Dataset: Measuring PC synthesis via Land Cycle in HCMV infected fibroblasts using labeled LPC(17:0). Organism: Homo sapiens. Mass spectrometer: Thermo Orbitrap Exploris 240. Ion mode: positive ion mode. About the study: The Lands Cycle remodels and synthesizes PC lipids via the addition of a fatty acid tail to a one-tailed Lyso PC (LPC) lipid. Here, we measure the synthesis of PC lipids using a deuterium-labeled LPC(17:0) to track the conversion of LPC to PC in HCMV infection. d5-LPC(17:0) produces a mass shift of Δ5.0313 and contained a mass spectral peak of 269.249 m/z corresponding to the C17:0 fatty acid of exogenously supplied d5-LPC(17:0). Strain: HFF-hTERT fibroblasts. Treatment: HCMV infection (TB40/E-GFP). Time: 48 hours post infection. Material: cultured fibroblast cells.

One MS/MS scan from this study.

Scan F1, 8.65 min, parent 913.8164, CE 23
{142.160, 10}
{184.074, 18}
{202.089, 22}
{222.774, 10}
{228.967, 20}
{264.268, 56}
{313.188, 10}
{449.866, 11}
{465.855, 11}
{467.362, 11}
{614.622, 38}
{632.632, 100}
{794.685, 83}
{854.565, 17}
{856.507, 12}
Tentatively the lipid HexCer 48:1;O2 (C54H105NO8, [M+NH4]+).
